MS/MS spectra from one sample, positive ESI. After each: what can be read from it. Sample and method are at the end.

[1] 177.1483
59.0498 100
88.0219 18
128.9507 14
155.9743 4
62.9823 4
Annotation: Tentative composition C9H21O3+. Likely class: Organooxygen compounds. Retention 186 s.

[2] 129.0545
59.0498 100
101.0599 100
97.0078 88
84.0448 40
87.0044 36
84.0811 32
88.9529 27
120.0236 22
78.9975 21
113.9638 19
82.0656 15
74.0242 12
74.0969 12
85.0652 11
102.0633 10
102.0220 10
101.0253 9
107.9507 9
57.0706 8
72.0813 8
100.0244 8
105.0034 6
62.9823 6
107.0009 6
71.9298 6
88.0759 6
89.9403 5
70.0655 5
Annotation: Losses from the precursor: CO to 101.0599, CO2 to 85.0652. Small ions: 101.0599 C5H9O2+, 85.0652 C5H9O+, 84.0448 C4H6NO+. Possible markers: 84.0448 (glutamate or glutamine fragment). No formula scored well. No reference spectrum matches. Retention 163 s.

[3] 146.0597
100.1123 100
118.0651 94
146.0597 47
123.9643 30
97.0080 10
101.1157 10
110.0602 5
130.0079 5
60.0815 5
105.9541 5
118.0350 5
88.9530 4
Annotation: Losses from the precursor: CO to 118.0651. Composition C9H8NO+; not identified further. Retention 173 s.

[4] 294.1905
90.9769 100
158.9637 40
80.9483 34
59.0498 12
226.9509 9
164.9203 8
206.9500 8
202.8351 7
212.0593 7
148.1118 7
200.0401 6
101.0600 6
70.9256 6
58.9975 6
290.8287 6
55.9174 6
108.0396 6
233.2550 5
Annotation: Likely inorganic or metal-containing ion. Retention 164 s.

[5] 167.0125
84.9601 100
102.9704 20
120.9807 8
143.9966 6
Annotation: Likely inorganic or metal-containing ion. Retention 166 s.

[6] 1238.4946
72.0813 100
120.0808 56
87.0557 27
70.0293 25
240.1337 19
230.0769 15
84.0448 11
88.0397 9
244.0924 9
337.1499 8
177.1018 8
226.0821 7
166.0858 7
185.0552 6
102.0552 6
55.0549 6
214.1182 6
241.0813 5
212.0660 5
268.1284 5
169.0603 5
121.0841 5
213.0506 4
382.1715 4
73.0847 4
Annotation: Small ions: 120.0808 C8H10N+, 102.0552 C4H8NO2+, 88.0397 C3H6NO2+, 87.0557 C3H7N2O+, 84.0448 C4H6NO+. Possible markers: 120.0808 (phenylalanine immonium). No formula scored well. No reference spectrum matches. Retention 187 s.

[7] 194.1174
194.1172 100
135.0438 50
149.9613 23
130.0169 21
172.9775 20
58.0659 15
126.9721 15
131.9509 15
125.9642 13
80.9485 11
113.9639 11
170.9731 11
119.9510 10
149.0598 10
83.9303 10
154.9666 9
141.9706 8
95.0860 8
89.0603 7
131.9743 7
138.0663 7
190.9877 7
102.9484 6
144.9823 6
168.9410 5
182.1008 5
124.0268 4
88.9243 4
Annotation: Losses from the precursor: C2H7N to 149.0598, C3H9N to 135.0438. Composition C11H16NO2+; not identified further. A better scan would help confirm this. Retention 181 s.

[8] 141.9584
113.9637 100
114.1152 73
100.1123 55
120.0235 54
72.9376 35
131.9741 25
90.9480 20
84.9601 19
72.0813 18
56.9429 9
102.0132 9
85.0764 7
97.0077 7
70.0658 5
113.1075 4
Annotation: Likely inorganic or metal-containing ion. Retention 170 s.

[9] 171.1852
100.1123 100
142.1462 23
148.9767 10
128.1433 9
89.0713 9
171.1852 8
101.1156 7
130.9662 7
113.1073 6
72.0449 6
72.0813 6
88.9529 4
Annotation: Ion C10H23N2+, likely [M+H]+ of C10H22N2; structure open. Retention 183 s.
Structure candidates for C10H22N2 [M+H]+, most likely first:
- 17% N,N,N',N'-tetraethylethene-1,2-diamine, CCN(C=CN(CC)CC)CC
- 83% other

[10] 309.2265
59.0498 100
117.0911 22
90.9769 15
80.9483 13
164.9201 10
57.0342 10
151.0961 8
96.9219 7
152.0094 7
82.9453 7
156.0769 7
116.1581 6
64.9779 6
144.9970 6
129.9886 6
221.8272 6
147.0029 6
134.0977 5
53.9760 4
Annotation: [M+H]+ of C15H32O6; best candidate, uncertain: PPG (5), CC(O)COC(C)COC(C)COC(C)COC(C)CO. Likely class: Organooxygen compounds. Retention 185 s.
Structure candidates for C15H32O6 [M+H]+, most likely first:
- 63% PPG (5), CC(O)COC(C)COC(C)COC(C)COC(C)CO
- 5% CC(O)COCC(C)OC(C)COCC(C)OC(C)CO
- 32% other

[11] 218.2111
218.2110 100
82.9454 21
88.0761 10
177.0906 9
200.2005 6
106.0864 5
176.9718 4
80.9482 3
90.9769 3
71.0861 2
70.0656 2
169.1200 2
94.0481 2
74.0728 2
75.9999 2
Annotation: Losses from the precursor: H2O to 200.2005. Peaks explained: 200.2005 C12H26NO+, 71.0861 C5H11+. Composition C12H28NO2+; not identified further. Retention 183 s.

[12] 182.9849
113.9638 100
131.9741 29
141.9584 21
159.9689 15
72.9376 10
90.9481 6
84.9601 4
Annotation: Likely inorganic or metal-containing ion. Retention 179 s.

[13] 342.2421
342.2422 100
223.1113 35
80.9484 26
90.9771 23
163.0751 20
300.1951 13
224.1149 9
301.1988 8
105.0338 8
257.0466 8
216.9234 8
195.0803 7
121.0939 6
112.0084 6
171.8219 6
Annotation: Losses from the precursor: C3H6 to 300.1951. Composition C22H32NO2+; not identified further. Retention 185 s.

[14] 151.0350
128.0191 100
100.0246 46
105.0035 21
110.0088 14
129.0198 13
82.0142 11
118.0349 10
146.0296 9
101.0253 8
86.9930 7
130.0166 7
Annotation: Probably not a sample metabolite as such: magnesium adduct ion, MgC5H7N2O2+. Retention 181 s.

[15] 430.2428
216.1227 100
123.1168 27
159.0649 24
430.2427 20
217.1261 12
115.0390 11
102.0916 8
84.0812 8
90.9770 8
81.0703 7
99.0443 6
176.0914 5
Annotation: Likely COC(=O)CCC(=O)OCCN1C(C)(C)CC(OC(=O)CCC(=O)OC)CC1(C)C (C21H35NO8, [M+H]+). Likely class: Carboxylic acids and derivatives. Retention 174 s.
Structure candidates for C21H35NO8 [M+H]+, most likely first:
- 78% COC(=O)CCC(=O)OCCN1C(C)(C)CC(OC(=O)CCC(=O)OC)CC1(C)C
- 22% other

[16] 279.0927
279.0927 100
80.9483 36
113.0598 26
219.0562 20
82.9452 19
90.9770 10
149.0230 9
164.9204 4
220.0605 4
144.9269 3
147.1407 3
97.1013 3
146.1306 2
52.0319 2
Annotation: Composition C18H16OP+; not identified further. A better scan would help confirm this. Much of the strong signal is not assigned to this ion. Retention 175 s.

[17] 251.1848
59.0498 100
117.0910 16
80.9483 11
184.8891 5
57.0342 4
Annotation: [M+H]+ of C12H26O5; best candidate, uncertain: Tetrapropylene glycol, CC(O)COC(C)COC(C)COC(C)CO. Likely class: Organooxygen compounds. Retention 164 s.
Structure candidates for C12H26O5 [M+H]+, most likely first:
- 51% Tetrapropylene glycol, CC(O)COC(C)COC(C)COC(C)CO
- 5% CC(O)COC(C)COCC(C)OCC(C)O
- 5% 1-[2-[2-(2-hydroxypropoxy)propoxy]propoxy]propan-2-ol, CC(O)COCC(C)OCC(C)OCC(C)O
- 5% CC(O)COCC(C)OC(C)COCC(C)O
- 34% other

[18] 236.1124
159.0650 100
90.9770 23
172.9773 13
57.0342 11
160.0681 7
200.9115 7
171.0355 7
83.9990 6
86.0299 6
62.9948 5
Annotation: Likely triacetin, CC(=O)OCC(COC(C)=O)OC(C)=O (C9H14O6, [M+NH4]+). Retention 172 s.
Structure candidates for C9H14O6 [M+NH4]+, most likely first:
- 88% triacetin, CC(=O)OCC(COC(C)=O)OC(C)=O
- 12% other

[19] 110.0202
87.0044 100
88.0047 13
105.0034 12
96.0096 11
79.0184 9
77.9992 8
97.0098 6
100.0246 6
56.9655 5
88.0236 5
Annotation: Probably not a sample metabolite as such: magnesium adduct ion, MgC2H4N3O+. Retention 178 s.

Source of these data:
Species: Homo sapiens
Acquired on: Q Exactive
Material: blood plasma
Project: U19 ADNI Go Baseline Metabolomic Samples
